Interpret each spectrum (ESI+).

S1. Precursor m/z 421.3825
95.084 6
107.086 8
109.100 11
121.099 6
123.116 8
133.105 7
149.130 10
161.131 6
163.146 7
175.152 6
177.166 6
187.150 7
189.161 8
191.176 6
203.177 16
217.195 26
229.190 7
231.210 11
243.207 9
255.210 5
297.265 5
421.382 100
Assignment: Tentative composition C31H49+. tR 17.6 min.
Peak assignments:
- m/z 421.382 C31H49+ (precursor)
- m/z 255.210 C19H27+ (loss of C12H22)
- m/z 231.210 C17H27+ (loss of C14H22)
- m/z 217.195 C16H25+
- m/z 109.100 C8H13+
- m/z 107.086 C8H11+
- m/z 95.084 C7H11+

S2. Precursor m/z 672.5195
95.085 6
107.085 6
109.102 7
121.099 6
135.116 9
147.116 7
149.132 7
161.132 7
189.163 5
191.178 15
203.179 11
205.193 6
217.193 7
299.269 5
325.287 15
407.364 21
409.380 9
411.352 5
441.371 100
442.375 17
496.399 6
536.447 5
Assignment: C41H70NO6+; most likely C41H66O6 as [M+NH4]+. No structure assigned. tR 17.9 min.
Peak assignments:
- m/z 536.447 C36H58NO2+ (loss of C5H12O4)
- m/z 496.399 C29H54NO5+ (loss of C12H16O)
- m/z 441.371 C30H49O2+
- m/z 409.380 C30H49+
- m/z 407.364 C30H47+
- m/z 325.287 C24H37+
- m/z 217.193 C16H25+
- m/z 205.193 C15H25+
- m/z 147.116 C11H15+
- m/z 109.102 C8H13+
- m/z 107.085 C8H11+
- m/z 95.085 C7H11+

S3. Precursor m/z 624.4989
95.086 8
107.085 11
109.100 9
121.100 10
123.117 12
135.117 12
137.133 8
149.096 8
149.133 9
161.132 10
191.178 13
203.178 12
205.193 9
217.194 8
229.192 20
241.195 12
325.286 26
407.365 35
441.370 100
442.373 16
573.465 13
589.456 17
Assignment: C40H66NO4+; most likely C40H62O4 as [M+NH4]+. No structure assigned. tR 17.9 min.
Peak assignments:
- m/z 589.456 C40H61O3+ (loss of H2O + NH3)
- m/z 441.370 C30H49O2+ (loss of C10H17NO2)
- m/z 407.365 C30H47+
- m/z 325.286 C24H37+
- m/z 241.195 C18H25+
- m/z 229.192 C17H25+
- m/z 217.194 C16H25+
- m/z 205.193 C15H25+
- m/z 149.096 C10H13O+
- m/z 137.133 C10H17+
- m/z 109.100 C8H13+
- m/z 107.085 C8H11+
- m/z 95.086 C7H11+

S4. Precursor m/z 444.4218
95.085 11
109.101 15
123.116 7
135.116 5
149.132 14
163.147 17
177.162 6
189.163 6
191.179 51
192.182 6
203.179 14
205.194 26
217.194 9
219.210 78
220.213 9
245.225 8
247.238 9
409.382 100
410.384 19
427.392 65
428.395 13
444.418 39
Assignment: Composition C30H54NO+; not identified further. A better scan would help confirm this. tR 17.9 min.
Peak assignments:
- m/z 444.418 C30H54NO+ (precursor)
- m/z 427.392 C30H51O+ (loss of NH3)
- m/z 409.382 C30H49+ (loss of H2O + NH3)
- m/z 245.225 C18H29+ (loss of C12H25NO)
- m/z 219.210 C16H27+
- m/z 217.194 C16H25+
- m/z 205.194 C15H25+
- m/z 177.162 C13H21+
- m/z 109.101 C8H13+
- m/z 95.085 C7H11+
Possible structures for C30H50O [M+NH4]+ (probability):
- beta-amyrin, CC1(C)CCC2(C)CCC3(C)C(=CCC4C5(C)CCC(O)C(C)(C)C5CCC43C)C2C1 (0.20)
- CC(C)C1=C2CCC3(C)C(CCC4C5(C)CCC(O)C(C)(C)C5CCC43C)C2(C)CC1 (0.04)
- not listed (0.76)

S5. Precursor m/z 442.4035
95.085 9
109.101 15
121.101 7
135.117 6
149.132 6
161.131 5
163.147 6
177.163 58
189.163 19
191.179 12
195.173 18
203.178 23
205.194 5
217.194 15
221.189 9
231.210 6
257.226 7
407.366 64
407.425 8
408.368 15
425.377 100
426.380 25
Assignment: C30H52NO+; most likely C30H48O as [M+NH4]+. No structure assigned. A better scan would help confirm this. tR 17.6 min.
Peak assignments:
- m/z 425.377 C30H49O+ (loss of NH3)
- m/z 407.366 C30H47+ (loss of H2O + NH3)
- m/z 257.226 C19H29+ (loss of C11H23NO)
- m/z 231.210 C17H27+
- m/z 221.189 C15H25O+
- m/z 217.194 C16H25+
- m/z 205.194 C15H25+
- m/z 195.173 C13H23O+
- m/z 177.163 C13H21+
- m/z 109.101 C8H13+
- m/z 95.085 C7H11+

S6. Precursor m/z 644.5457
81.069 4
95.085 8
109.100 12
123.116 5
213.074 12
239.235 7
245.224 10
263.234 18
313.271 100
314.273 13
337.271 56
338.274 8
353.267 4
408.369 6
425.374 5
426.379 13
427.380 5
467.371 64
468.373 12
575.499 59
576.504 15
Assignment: Tentative composition C37H74NO7+. tR 17.5 min.
Peak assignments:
- m/z 353.267 C21H37O4+
- m/z 337.271 C21H37O3+
- m/z 313.271 C19H37O3+
- m/z 263.234 C18H31O+
- m/z 245.224 C18H29+
- m/z 239.235 C16H31O+
- m/z 213.074 C10H13O5+
- m/z 109.100 C8H13+
- m/z 95.085 C7H11+
- m/z 81.069 C6H9+

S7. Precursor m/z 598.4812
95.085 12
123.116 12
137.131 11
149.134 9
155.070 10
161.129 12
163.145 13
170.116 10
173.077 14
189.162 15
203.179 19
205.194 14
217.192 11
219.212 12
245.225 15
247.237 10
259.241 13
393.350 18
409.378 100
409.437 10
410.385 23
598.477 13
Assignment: C38H64NO4+; most likely C38H60O4 as [M+NH4]+. No structure assigned. tR 18.0 min.
Peak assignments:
- m/z 598.477 C38H64NO4+ (precursor)
- m/z 409.437 C28H57O+ (loss of C10H7NO3)
- m/z 409.378 C30H49+ (loss of C8H15NO4)
- m/z 393.350 C29H45+
- m/z 259.241 C19H31+
- m/z 245.225 C18H29+
- m/z 219.212 C16H27+
- m/z 205.194 C15H25+
- m/z 170.116 C9H16NO2+
- m/z 155.070 C8H11O3+
- m/z 137.131 C10H17+
- m/z 95.085 C7H11+

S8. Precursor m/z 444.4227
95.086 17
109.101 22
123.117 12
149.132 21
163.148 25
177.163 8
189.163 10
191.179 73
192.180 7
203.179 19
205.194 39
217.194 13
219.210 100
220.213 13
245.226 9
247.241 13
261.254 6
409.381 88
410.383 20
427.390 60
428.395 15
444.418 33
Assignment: C30H54NO+; most likely C30H50O as [M+NH4]+. No structure assigned. A better scan would help confirm this. tR 18.0 min.
Peak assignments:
- m/z 444.418 C30H54NO+ (precursor)
- m/z 427.390 C30H51O+ (loss of NH3)
- m/z 409.381 C30H49+ (loss of H2O + NH3)
- m/z 261.254 C19H33+ (loss of C11H21NO)
- m/z 247.241 C18H31+ (loss of C12H23NO)
- m/z 245.226 C18H29+ (loss of C12H25NO)
- m/z 219.210 C16H27+
- m/z 217.194 C16H25+
- m/z 205.194 C15H25+
- m/z 177.163 C13H21+
- m/z 109.101 C8H13+
- m/z 95.086 C7H11+

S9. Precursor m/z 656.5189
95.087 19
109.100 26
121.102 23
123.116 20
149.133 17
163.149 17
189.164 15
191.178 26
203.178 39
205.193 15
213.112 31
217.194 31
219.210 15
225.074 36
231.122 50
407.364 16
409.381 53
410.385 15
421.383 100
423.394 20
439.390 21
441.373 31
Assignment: Fragments with one fitting formula: 95.087 C7H11+. Formula candidates: C41H70NO5+, score 0.14. tR 17.6 min.

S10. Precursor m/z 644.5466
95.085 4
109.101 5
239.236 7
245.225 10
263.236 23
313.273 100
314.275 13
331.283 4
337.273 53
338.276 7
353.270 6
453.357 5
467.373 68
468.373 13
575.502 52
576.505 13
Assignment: Tentative composition C37H74NO7+. tR 17.5 min.
Peak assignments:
- m/z 353.270 C21H37O4+
- m/z 337.273 C21H37O3+
- m/z 331.283 C19H39O4+
- m/z 313.273 C19H37O3+
- m/z 263.236 C18H31O+
- m/z 245.225 C18H29+
- m/z 239.236 C16H31O+
- m/z 109.101 C8H13+
- m/z 95.085 C7H11+

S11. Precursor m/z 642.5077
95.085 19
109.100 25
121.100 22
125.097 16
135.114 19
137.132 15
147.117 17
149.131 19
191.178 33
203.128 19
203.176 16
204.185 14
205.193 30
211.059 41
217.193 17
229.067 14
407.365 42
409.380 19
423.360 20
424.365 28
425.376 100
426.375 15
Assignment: C40H68NO5+; most likely C40H64O5 as [M+NH4]+. No structure assigned. Likely class: Prenol lipids. tR 17.7 min.
Peak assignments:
- m/z 426.375 C29H48NO+
- m/z 425.376 C30H49O+
- m/z 423.360 C30H47O+
- m/z 409.380 C30H49+
- m/z 407.365 C30H47+
- m/z 217.193 C16H25+
- m/z 211.059 C10H11O5+
- m/z 205.193 C15H25+
- m/z 203.128 C10H19O4+
- m/z 147.117 C11H15+
- m/z 137.132 C10H17+
- m/z 125.097 C8H13O+
- m/z 109.100 C8H13+
- m/z 95.085 C7H11+

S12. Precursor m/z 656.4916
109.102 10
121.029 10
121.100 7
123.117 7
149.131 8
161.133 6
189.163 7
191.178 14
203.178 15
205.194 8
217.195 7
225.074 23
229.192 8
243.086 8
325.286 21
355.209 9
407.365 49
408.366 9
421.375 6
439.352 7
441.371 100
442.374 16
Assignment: Tentative composition C40H66NO6+. tR 17.8 min.
Peak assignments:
- m/z 441.371 C30H49O2+
- m/z 439.352 C30H47O2+
- m/z 407.365 C30H47+
- m/z 325.286 C24H37+
- m/z 243.086 C11H15O6+
- m/z 229.192 C17H25+
- m/z 225.074 C11H13O5+
- m/z 217.195 C16H25+
- m/z 205.194 C15H25+
- m/z 121.029 C7H5O2+
- m/z 109.102 C8H13+

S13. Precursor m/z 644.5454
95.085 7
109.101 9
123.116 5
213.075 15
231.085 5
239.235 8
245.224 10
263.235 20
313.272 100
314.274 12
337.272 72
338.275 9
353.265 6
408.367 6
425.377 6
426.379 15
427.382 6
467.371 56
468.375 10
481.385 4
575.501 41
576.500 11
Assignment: Tentative composition C37H74NO7+. tR 17.5 min.
Peak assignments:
- m/z 576.500 C36H66NO4+ (loss of CH8O3)
- m/z 353.265 C21H37O4+
- m/z 337.272 C21H37O3+
- m/z 313.272 C19H37O3+
- m/z 263.235 C18H31O+
- m/z 245.224 C18H29+
- m/z 239.235 C16H31O+
- m/z 231.085 C10H15O6+
- m/z 213.075 C10H13O5+
- m/z 109.101 C8H13+
- m/z 95.085 C7H11+

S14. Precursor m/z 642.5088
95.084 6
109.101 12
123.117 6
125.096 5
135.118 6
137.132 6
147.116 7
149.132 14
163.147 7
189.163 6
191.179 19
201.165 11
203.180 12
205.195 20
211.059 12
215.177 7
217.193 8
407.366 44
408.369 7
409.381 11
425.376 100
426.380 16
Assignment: C40H68NO5+; most likely C40H64O5 as [M+NH4]+. No structure assigned. Likely class: Prenol lipids. tR 17.6 min.
Peak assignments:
- m/z 425.376 C30H49O+
- m/z 409.381 C30H49+
- m/z 407.366 C30H47+
- m/z 217.193 C16H25+
- m/z 215.177 C16H23+
- m/z 211.059 C10H11O5+
- m/z 205.195 C15H25+
- m/z 201.165 C15H21+
- m/z 147.116 C11H15+
- m/z 137.132 C10H17+
- m/z 125.096 C8H13O+
- m/z 109.101 C8H13+
- m/z 95.084 C7H11+

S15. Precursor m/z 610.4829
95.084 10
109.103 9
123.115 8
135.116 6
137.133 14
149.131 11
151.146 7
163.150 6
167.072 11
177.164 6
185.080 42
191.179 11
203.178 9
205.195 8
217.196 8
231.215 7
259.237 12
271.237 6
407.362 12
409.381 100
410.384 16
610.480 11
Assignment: C39H64NO4+; most likely C39H60O4 as [M+NH4]+. No structure assigned. tR 17.7 min.
Peak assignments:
- m/z 610.480 C39H64NO4+ (precursor)
- m/z 409.381 C30H49+
- m/z 407.362 C30H47+
- m/z 217.196 C16H25+
- m/z 205.195 C15H25+
- m/z 185.080 C9H13O4+
- m/z 177.164 C13H21+
- m/z 151.146 C11H19+
- m/z 137.133 C10H17+
- m/z 109.103 C8H13+
- m/z 95.084 C7H11+

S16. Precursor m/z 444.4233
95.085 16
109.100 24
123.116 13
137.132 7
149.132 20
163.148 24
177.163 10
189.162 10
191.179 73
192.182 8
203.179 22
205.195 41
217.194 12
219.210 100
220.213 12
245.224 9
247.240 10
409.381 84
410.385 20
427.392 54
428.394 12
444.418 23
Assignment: Composition C30H54NO+; not identified further. A better scan would help confirm this. tR 17.9 min.
Peak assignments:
- m/z 444.418 C30H54NO+ (precursor)
- m/z 427.392 C30H51O+ (loss of NH3)
- m/z 409.381 C30H49+ (loss of H2O + NH3)
- m/z 247.240 C18H31+ (loss of C12H23NO)
- m/z 245.224 C18H29+ (loss of C12H25NO)
- m/z 219.210 C16H27+
- m/z 217.194 C16H25+
- m/z 205.195 C15H25+
- m/z 177.163 C13H21+
- m/z 137.132 C10H17+
- m/z 109.100 C8H13+
- m/z 95.085 C7H11+
Possible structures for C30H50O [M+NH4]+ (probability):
- beta-amyrin, CC1(C)CCC2(C)CCC3(C)C(=CCC4C5(C)CCC(O)C(C)(C)C5CCC43C)C2C1 (0.20)
- CC(C)C1=C2CCC3(C)C(CCC4C5(C)CCC(O)C(C)(C)C5CCC43C)C2(C)CC1 (0.04)
- not listed (0.76)

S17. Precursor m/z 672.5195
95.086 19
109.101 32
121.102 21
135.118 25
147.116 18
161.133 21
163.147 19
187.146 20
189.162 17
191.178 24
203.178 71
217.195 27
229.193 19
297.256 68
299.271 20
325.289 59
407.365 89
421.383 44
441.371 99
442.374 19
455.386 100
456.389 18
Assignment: Formula candidates: C41H70NO6+, score 0.58. Top candidate: [M+NH4]+ of C41H66O6. Assuming C41H70NO6+: fragment formulas: 455.386 C31H51O2+, 441.371 C30H49O2+, 421.383 C31H49+, 407.365 C30H47+, 325.289 C24H37+, 299.271 C22H35+, 297.256 C22H33+, 229.193 C17H25+, 217.195 C16H25+, 187.146 C14H19+, 147.116 C11H15+, 109.101 C8H13+, 95.086 C7H11+. tR 17.6 min.

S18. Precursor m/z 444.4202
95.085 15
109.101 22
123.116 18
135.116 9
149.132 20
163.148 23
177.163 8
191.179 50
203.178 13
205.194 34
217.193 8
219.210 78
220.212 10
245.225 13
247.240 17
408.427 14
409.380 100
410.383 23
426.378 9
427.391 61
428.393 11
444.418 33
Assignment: C30H54NO+; most likely C30H50O as [M+NH4]+. No structure assigned. A better scan would help confirm this. tR 17.8 min.
Peak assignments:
- m/z 444.418 C30H54NO+ (precursor)
- m/z 427.391 C30H51O+ (loss of NH3)
- m/z 409.380 C30H49+ (loss of H2O + NH3)
- m/z 247.240 C18H31+ (loss of C12H23NO)
- m/z 245.225 C18H29+ (loss of C12H25NO)
- m/z 219.210 C16H27+
- m/z 217.193 C16H25+
- m/z 205.194 C15H25+
- m/z 177.163 C13H21+
- m/z 109.101 C8H13+
- m/z 95.085 C7H11+

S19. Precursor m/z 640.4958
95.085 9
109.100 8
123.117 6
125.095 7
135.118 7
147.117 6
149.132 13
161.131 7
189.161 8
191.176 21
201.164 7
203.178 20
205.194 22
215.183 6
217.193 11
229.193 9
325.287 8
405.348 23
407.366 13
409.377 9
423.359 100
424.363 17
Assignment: C40H66NO5+; most likely C40H62O5 as [M+NH4]+. No structure assigned. Likely class: Prenol lipids. tR 18.0 min.
Peak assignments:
- m/z 423.359 C30H47O+
- m/z 409.377 C30H49+
- m/z 407.366 C30H47+
- m/z 405.348 C30H45+
- m/z 325.287 C24H37+
- m/z 229.193 C17H25+
- m/z 217.193 C16H25+
- m/z 205.194 C15H25+
- m/z 201.164 C15H21+
- m/z 147.117 C11H15+
- m/z 125.095 C8H13O+
- m/z 109.100 C8H13+
- m/z 95.085 C7H11+

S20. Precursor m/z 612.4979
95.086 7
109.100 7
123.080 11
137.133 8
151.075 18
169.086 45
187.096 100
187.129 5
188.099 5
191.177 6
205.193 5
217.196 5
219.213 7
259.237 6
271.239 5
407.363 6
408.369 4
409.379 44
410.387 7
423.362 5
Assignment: C39H66NO4+; most likely C39H62O4 as [M+NH4]+. No structure assigned. tR 17.9 min.
Peak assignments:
- m/z 423.362 C30H47O+ (loss of C9H19NO3)
- m/z 409.379 C30H49+
- m/z 407.363 C30H47+
- m/z 271.239 C20H31+
- m/z 219.213 C16H27+
- m/z 217.196 C16H25+
- m/z 205.193 C15H25+
- m/z 187.096 C9H15O4+
- m/z 169.086 C9H13O3+
- m/z 151.075 C9H11O2+
- m/z 137.133 C10H17+
- m/z 123.080 C8H11O+
- m/z 109.100 C8H13+
- m/z 95.086 C7H11+

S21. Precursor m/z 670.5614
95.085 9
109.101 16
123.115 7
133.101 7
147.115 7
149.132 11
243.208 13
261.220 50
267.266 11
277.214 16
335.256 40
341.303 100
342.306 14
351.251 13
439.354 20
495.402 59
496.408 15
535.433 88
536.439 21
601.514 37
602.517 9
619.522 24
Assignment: Tentative composition C39H76NO7+. tR 17.8 min.
Peak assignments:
- m/z 495.402 C30H55O5+ (loss of C9H21NO2)
- m/z 351.251 C21H35O4+
- m/z 341.303 C21H41O3+
- m/z 335.256 C21H35O3+
- m/z 277.214 C18H29O2+
- m/z 267.266 C18H35O+
- m/z 261.220 C18H29O+
- m/z 243.208 C18H27+
- m/z 147.115 C11H15+
- m/z 133.101 C10H13+
- m/z 109.101 C8H13+
- m/z 95.085 C7H11+

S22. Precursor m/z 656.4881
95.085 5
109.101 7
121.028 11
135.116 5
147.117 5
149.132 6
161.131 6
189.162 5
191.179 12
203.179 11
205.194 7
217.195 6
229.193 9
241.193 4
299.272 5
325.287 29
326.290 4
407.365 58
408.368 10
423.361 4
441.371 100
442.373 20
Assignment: Tentative composition C40H66NO6+. tR 17.9 min.
Peak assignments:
- m/z 441.371 C30H49O2+
- m/z 423.361 C30H47O+
- m/z 407.365 C30H47+
- m/z 325.287 C24H37+
- m/z 299.272 C22H35+
- m/z 241.193 C18H25+
- m/z 229.193 C17H25+
- m/z 217.195 C16H25+
- m/z 205.194 C15H25+
- m/z 147.117 C11H15+
- m/z 121.028 C7H5O2+
- m/z 109.101 C8H13+
- m/z 95.085 C7H11+

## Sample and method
Source given for the study: eudicotyledons
Instrument: Maxis II q-TOF
Preparation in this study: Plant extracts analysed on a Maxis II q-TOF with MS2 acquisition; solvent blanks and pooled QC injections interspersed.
Dataset: Various plant parts
Keywords: Euphorbia, LC-MS
